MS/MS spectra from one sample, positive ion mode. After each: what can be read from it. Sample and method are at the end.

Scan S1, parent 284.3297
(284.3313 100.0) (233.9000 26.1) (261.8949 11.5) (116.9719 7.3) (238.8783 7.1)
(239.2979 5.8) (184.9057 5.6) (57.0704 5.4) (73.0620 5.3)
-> Best ion formula, uncertain: C19H42N+. A better scan would help confirm this. It comes off at 439 s.

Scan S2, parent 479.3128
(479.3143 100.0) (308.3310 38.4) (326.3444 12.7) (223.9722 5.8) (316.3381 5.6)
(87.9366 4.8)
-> Composition C29H44NaO4+; not identified further. A better scan would help confirm this. It comes off at 441 s.

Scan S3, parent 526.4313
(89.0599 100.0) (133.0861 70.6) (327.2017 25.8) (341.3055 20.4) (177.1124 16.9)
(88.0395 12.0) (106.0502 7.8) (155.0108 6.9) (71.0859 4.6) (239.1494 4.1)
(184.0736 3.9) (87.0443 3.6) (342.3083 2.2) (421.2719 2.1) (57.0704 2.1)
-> Ion C27H60NO8+, likely [M+NH4]+ of C27H56O8; structure open. It comes off at 441 s.
Structure candidates for C27H56O8 [M+NH4]+, most likely first: CCCCCCCCCCCCCOCCOCCOCCOCCOCCOCCOCCO (0.22); CCCCCCCCCCCC(C)OCCOCCOCCOCCOCCOCCOCCO (in silico) (0.06); CC(C)CCCCCCCCCCOCCOCCOCCOCCOCCOCCOCCO (0.04); other (0.68)
Assigned peaks: m/z 327.2017 C14H31O8+; m/z 239.1494 C10H23O6+; m/z 71.0859 C5H11+

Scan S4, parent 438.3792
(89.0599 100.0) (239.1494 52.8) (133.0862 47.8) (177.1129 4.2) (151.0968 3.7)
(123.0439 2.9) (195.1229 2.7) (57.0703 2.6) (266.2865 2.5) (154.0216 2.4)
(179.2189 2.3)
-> Ion C23H52NO6+, likely [M+NH4]+ of C23H48O6; structure open. It comes off at 444 s.
Structure candidates for C23H48O6 [M+NH4]+, most likely first: 2-[2-[2-[2-(2-tridecoxyethoxy)ethoxy]ethoxy]ethoxy]ethanol, CCCCCCCCCCCCCOCCOCCOCCOCCOCCO (0.13); CCCCCCCCCCCC(C)OCCOCCOCCOCCOCCO (in silico) (0.08); CCCCCCCC(CCCCC)OCCOCCOCCOCCOCCO (0.03); other (0.76)
Assigned peaks: m/z 239.1494 C10H23O6+

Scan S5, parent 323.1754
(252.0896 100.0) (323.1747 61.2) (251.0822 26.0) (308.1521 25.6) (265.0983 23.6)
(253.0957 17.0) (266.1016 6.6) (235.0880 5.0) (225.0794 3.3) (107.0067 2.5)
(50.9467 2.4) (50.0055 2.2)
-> Tentatively 1-(methylamino)-4-(pentylamino)anthracene-9,10-dione, CCCCCNc1ccc(NC)c2c1C(=O)c1ccccc1C2=O or a related isomer (C20H22N2O2, [M+H]+). Likely class: Anthracenes. It comes off at 446 s.
Structure candidates for C20H22N2O2 [M+H]+, most likely first: 1-(methylamino)-4-(pentylamino)anthracene-9,10-dione, CCCCCNc1ccc(NC)c2c1C(=O)c1ccccc1C2=O (0.13); other (0.87)
Assigned peaks: m/z 323.1747 C20H23N2O2+ precursor; m/z 308.1521 C19H20N2O2+•; m/z 265.0983 C16H13N2O2+ (loss of C4H10); m/z 252.0896 C15H12N2O2+•; m/z 251.0822 C15H11N2O2+ (loss of C5H12); m/z 235.0880 C15H11N2O+ (loss of C5H12O)

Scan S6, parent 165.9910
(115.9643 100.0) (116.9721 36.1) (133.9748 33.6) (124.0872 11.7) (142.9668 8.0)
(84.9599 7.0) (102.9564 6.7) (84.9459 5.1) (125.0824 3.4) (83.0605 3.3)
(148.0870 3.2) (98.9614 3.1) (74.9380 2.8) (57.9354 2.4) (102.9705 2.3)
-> Reads as inorganic or metal-containing ion. It comes off at 448 s.

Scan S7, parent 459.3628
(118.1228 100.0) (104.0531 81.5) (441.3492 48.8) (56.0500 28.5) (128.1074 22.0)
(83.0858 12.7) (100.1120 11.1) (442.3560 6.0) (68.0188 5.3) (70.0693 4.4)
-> Ion C25H51N2O3S+, likely [M+H]+ of C25H50N2O3S; structure open. It comes off at 451 s.
Structure candidates for C25H50N2O3S [M+H]+, most likely first: CCCCCCCCCCCCCC(=O)NC(CCSC)C(=O)NC(CO)CC(C)C (in silico) (0.10); other (0.90)
Assigned peaks: m/z 128.1074 C7H14NO+; m/z 118.1228 C6H16NO+; m/z 104.0531 C4H10NS+; m/z 100.1120 C6H14N+; m/z 83.0858 C6H11+; m/z 56.0500 C3H6N+

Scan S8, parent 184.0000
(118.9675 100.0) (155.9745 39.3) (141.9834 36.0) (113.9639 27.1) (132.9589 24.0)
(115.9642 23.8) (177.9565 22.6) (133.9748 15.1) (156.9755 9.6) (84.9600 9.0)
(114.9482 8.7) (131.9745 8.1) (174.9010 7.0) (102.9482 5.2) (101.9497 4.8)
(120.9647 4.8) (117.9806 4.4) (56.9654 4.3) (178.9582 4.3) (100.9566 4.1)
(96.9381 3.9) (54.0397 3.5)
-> Reads as inorganic or metal-containing ion. It comes off at 451 s.

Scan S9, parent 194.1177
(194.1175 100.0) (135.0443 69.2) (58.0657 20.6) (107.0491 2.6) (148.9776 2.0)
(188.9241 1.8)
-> [M]+ of C11H16NO2; best candidate, uncertain: (4-carboxyphenyl)methyl-trimethylazanium, C[N+](C)(C)Cc1ccc(C(=O)O)cc1. It comes off at 453 s.
Structure candidates for C11H16NO2 [M]+, most likely first: (4-carboxyphenyl)methyl-trimethylazanium, C[N+](C)(C)Cc1ccc(C(=O)O)cc1 (0.58); (3-carboxyphenyl)methyl-trimethylazanium, C[N+](C)(C)Cc1cccc(C(=O)O)c1 (0.06); other (0.36)
Assigned peaks: m/z 194.1175 C11H16NO2+ precursor; m/z 135.0443 C8H7O2+ (loss of C3H9N); m/z 58.0657 C3H8N+

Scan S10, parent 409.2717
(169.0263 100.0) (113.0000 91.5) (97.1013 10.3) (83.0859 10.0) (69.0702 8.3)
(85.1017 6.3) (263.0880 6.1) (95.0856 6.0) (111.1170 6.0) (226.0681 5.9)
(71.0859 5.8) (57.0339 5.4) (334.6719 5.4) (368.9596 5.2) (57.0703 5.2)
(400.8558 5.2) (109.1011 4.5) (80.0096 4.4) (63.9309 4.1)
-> Ion C20H42O6P+, likely [M+H]+ of C20H41O6P; structure open. It comes off at 454 s.
Structure candidates for C20H41O6P [M+H]+, most likely first: CCCCCCCCCCCCCCCC1OCC(COP(=O)(O)OC)O1 (in silico) (0.19); other (0.81)
Assigned peaks: m/z 169.0263 C4H10O5P+; m/z 113.0000 CH6O4P+; m/z 111.1170 C8H15+; m/z 109.1011 C8H13+; m/z 97.1013 C7H13+; m/z 95.0856 C7H11+; m/z 85.1017 C6H13+; m/z 83.0859 C6H11+; m/z 71.0859 C5H11+; m/z 69.0702 C5H9+; m/z 57.0703 C4H9+; m/z 57.0339 C3H5O+

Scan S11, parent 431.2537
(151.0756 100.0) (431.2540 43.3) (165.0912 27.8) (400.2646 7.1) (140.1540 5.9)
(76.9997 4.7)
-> Best ion formula, uncertain: C24H35N2O5+. It comes off at 454 s.
Assigned peaks: m/z 431.2540 C24H35N2O5+ precursor; m/z 165.0912 C10H13O2+; m/z 151.0756 C9H11O2+

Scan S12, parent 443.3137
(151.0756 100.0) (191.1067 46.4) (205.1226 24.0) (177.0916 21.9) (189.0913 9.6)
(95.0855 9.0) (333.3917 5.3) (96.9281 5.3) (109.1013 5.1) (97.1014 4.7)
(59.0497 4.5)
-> Tentatively COc1cc(C)c2c(c1)CCC(C)(CCC=C(C)CCC=C(C)CCCC(C)C(=O)O)O2 or a related isomer (C28H42O4, [M+H]+). It comes off at 457 s.
Structure candidates for C28H42O4 [M+H]+, most likely first: CC(=CCCC1(C)CCc2c(C)c(O)cc(C)c2O1)CCC=C(C)CCCC(C)C(=O)O (0.14); CC(=CCCC1(C)CCc2cc(O)c(C)c(C)c2O1)CCC=C(C)CCCC(C)C(=O)O (in silico) (0.10); COC(=O)C(C)CCCC(C)=CCCC(C)=CCCC1(C)CCc2cc(O)cc(C)c2O1 (0.08); COc1cc(C)c2c(c1)CCC(C)(CCC=C(C)CCC=C(C)CCCC(C)C(=O)O)O2 (0.07); other (0.61)
Assigned peaks: m/z 205.1226 C13H17O2+; m/z 191.1067 C12H15O2+; m/z 189.0913 C12H13O2+; m/z 177.0916 C11H13O2+; m/z 151.0756 C9H11O2+; m/z 109.1013 C8H13+; m/z 97.1014 C7H13+; m/z 95.0855 C7H11+; m/z 59.0497 C3H7O+

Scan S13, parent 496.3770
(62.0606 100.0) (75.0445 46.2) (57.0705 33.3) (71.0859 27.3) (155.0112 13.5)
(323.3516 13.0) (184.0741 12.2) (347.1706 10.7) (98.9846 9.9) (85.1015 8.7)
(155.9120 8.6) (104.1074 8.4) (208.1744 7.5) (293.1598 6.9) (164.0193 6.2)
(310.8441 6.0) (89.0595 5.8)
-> Ion C25H55NO6P+, likely [M+H]+ of C25H54NO6P; structure open. It comes off at 458 s.
Assigned peaks: m/z 184.0741 C5H15NO4P+; m/z 155.0112 C3H8O5P+; m/z 104.1074 C5H14NO+; m/z 98.9846 H4O4P+; m/z 85.1015 C6H13+; m/z 75.0445 C3H7O2+; m/z 71.0859 C5H11+; m/z 62.0606 C2H8NO+; m/z 57.0705 C4H9+

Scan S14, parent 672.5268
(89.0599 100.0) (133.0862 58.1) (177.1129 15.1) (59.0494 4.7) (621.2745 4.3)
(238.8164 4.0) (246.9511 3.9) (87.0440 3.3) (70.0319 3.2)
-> Ion C34H74NO11+, likely [M+NH4]+ of C34H70O11; structure open. It comes off at 458 s.
Structure candidates for C34H70O11 [M+NH4]+, most likely first: CCCCCCCCCCCCCCOCCOCCOCCOCCOCCOCCOCCOCCOCCOCCO (0.28); CCCCCCCCCCCCC(C)OCCOCCOCCOCCOCCOCCOCCOCCOCCOCCO (in silico) (0.05); other (0.67)
Assigned peaks: m/z 177.1129 C8H17O4+; m/z 133.0862 C6H13O3+; m/z 89.0599 C4H9O2+; m/z 59.0494 C3H7O+

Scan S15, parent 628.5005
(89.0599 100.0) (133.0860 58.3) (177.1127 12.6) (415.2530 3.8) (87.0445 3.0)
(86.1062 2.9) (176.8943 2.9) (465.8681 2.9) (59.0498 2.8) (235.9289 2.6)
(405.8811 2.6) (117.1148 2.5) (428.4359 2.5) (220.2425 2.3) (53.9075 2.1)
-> Tentatively CCCCCCCCCCCCCCOCCOCCOCCOCCOCCOCCOCCOCCOCCO or a related isomer (C32H66O10, [M+NH4]+). Likely class: Organooxygen compounds. It comes off at 460 s.
Structure candidates for C32H66O10 [M+NH4]+, most likely first: CCCCCCCCCCCCCCOCCOCCOCCOCCOCCOCCOCCOCCOCCO (0.65); other (0.35)
Assigned peaks: m/z 177.1127 C8H17O4+; m/z 133.0860 C6H13O3+; m/z 89.0599 C4H9O2+

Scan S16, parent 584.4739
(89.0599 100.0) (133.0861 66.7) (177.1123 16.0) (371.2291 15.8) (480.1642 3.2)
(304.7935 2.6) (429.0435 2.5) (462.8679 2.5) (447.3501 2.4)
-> Tentatively CCCCCCCCCCCCCCOCCOCCOCCOCCOCCOCCOCCOCCO or a related isomer (C30H62O9, [M+NH4]+). It comes off at 461 s.
Structure candidates for C30H62O9 [M+NH4]+, most likely first: CCCCCCCCCCCCCCOCCOCCOCCOCCOCCOCCOCCOCCO (0.60); other (0.40)
Assigned peaks: m/z 371.2291 C16H35O9+; m/z 177.1123 C8H17O4+; m/z 133.0861 C6H13O3+; m/z 89.0599 C4H9O2+

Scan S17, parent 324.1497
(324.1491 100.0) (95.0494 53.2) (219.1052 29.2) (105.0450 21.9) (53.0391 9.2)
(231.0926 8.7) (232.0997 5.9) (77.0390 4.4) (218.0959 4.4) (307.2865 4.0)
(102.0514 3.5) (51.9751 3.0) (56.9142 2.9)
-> Composition C22H18N3+; not identified further. It comes off at 462 s.
Assigned peaks: m/z 324.1491 C22H18N3+ precursor; m/z 232.0997 C16H12N2+•; m/z 231.0926 C16H11N2+ (loss of C6H7N); m/z 219.1052 C16H13N+•; m/z 218.0959 C16H12N+; m/z 105.0450 C6H5N2+; m/z 77.0390 C6H5+; m/z 53.0391 C4H5+

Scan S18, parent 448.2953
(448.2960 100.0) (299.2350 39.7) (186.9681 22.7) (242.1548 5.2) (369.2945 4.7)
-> Best ion formula, uncertain: C28H38N3O2+. It comes off at 462 s.
Assigned peaks: m/z 448.2960 C28H38N3O2+ precursor; m/z 299.2350 C19H29N3+•; m/z 242.1548 C16H20NO+

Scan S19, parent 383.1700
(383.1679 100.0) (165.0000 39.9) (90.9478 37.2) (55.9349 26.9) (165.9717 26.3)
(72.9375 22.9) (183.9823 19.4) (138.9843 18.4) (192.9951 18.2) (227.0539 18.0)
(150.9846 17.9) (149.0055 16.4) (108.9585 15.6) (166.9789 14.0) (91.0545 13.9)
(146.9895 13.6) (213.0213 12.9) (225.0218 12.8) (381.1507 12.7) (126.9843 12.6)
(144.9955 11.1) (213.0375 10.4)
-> Likely iron adduct ion: FeC13H33N3O6+. A better scan would help confirm this. It comes off at 463 s.

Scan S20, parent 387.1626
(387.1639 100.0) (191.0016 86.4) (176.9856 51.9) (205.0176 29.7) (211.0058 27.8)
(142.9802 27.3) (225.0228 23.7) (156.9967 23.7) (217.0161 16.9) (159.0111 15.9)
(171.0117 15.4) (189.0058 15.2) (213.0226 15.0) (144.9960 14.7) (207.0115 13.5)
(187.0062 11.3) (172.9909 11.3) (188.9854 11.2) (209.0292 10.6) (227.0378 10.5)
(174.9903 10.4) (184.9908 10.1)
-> Likely calcium adduct ion: CaC16H31N2O4S+. It comes off at 463 s.

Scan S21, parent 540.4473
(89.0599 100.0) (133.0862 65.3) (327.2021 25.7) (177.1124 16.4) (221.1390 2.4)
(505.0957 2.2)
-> Tentatively CCCCCCCCCCCCCCOCCOCCOCCOCCOCCOCCOCCO or a related isomer (C28H58O8, [M+NH4]+). It comes off at 465 s.
Structure candidates for C28H58O8 [M+NH4]+, most likely first: CCCCCCCCCCCCCCOCCOCCOCCOCCOCCOCCOCCO (0.60); other (0.40)
Assigned peaks: m/z 327.2021 C14H31O8+

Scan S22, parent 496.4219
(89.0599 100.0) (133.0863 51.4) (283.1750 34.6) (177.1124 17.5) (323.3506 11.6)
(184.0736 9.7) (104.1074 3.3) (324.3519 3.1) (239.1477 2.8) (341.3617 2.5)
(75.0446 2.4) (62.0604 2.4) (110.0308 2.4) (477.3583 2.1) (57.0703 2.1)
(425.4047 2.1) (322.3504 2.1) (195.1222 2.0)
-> Ion C26H58NO7+, likely [M+NH4]+ of C26H54O7; structure open. It comes off at 465 s.
Structure candidates for C26H54O7 [M+NH4]+, most likely first: 3,6,9,12,15,18-Hexaoxadotriacontan-1-ol, CCCCCCCCCCCCCCOCCOCCOCCOCCOCCOCCO (0.30); CCCCCCCCCCCCC(C)OCCOCCOCCOCCOCCOCCO (in silico) (0.07); other (0.63)
Assigned peaks: m/z 283.1750 C12H27O7+

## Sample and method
Source: Mus musculus
Acquired on: Q Exactive
Method: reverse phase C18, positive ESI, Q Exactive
Extract: methanol-water (1:1)
Material: caecum
Title: ABX 3D Mouse Plates 1-16
Tags: 3DMouse
